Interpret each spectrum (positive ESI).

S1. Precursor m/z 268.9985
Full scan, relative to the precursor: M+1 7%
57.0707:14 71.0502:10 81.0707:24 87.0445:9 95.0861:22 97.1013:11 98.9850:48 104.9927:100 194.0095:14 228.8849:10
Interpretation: Likely salt cluster ion: C6H9O6Na4+. This scan alone may not settle the call. It comes off at 7.0 min. Energy setting: 30.

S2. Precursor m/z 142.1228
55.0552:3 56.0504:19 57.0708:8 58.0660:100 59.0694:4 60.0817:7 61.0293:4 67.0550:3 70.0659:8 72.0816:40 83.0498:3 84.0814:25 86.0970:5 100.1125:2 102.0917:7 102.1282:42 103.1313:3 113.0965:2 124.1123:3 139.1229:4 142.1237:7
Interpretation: C8H16NO+; most likely C8H15NO as [M+H]+. No structure assigned. The spectrum may be mixed. It comes off at 6.9 min. Energy setting: 30.
Fragment ions: m/z 56.0504 C3H6N+ (C5H10O lost); m/z 57.0708 C4H9+ (C4H7NO lost); m/z 58.0660 C3H8N+ (C5H8O lost); m/z 60.0817 C3H10N+ (C5H6O lost); m/z 70.0659 C4H8N+ (C4H8O lost); m/z 72.0816 C4H10N+ (C4H6O lost); m/z 84.0814 C5H10N+ (C3H6O lost); m/z 86.0970 C5H12N+ (C3H4O lost); m/z 102.0917 C5H12NO+ (C3H4 lost); m/z 142.1237 precursor

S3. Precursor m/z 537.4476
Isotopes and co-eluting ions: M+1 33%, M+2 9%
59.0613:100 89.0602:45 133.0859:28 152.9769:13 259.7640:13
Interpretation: Best ion formula, uncertain: C28H61N2O7+. This ion alone may not settle the call. It comes off at 7.0 min. Energy setting: 30.
Fragment ions: m/z 59.0613 C2H7N2+

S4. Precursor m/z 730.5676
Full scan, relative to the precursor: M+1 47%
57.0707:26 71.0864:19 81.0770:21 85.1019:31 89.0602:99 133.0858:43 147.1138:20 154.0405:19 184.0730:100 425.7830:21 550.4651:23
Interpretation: Fragments with one fitting formula: 147.1138 C6H15N2O2+, 89.0602 C4H9O2+, 85.1019 C6H13+. Commonly read as 89.0602 (polyethylene glycol unit), though other structures fit. It comes off at 7.0 min. Energy setting: 30.

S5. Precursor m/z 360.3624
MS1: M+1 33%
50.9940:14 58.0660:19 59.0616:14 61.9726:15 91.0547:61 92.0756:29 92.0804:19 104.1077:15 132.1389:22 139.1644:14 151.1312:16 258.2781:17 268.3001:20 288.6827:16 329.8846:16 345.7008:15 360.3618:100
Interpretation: Fragments with one fitting formula: 132.1389 C7H18NO+, 104.1077 C5H14NO+, 91.0547 C7H7+. Commonly read as 104.1077 (choline), 91.0547 (benzyl or tropylium), though other structures fit. It comes off at 6.9 min. Energy setting: 30.

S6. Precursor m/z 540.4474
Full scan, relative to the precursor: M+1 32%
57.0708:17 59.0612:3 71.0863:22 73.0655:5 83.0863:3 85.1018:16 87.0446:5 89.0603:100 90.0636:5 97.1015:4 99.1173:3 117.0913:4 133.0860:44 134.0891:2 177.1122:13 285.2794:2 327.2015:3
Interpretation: Tentatively CCCCCCCCCCCCCCOCCOCCOCCOCCOCCOCCOCCO or a related isomer (C28H58O8, [M+NH4]+). It comes off at 6.9 min. Energy setting: 30.
Fragment ions: m/z 57.0708 C4H9+; m/z 71.0863 C5H11+; m/z 73.0655 C4H9O+; m/z 85.1018 C6H13+; m/z 87.0446 C4H7O2+; m/z 117.0913 C6H13O2+
Ranked candidates for C28H58O8 [M+NH4]+: 60% CCCCCCCCCCCCCCOCCOCCOCCOCCOCCOCCOCCO; 40% not listed

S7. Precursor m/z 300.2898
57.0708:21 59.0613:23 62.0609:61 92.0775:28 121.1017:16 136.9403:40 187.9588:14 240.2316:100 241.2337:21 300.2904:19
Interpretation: The ion is C18H38NO2+. The spectrum may be mixed. It comes off at 7.0 min. Energy setting: 30.

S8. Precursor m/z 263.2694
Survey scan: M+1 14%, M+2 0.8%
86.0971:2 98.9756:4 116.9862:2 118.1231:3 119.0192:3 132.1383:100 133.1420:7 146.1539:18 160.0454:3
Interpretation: C14H35N2O2+; most likely C7H17NO as [2M+H]+. No structure assigned. This ion alone may not settle the call. It comes off at 6.9 min. Energy setting: 30.
Fragment ions: m/z 132.1383 C7H18NO+ (C7H17NO lost); m/z 146.1539 C8H20NO+ (C6H15NO lost)

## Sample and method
Organism: Homo sapiens
MS platform: Thermo Q Exactive Orbitrap
Material: cultured cells
Strain: K562
Genotype: IFITM3 overexpression
Sample metadata: group: K562 Oe-IFITM3; chromatography: Reversed phase; ACQUITY UPLC HSS T3 (150 x 2.1mm,1.8um)
Title: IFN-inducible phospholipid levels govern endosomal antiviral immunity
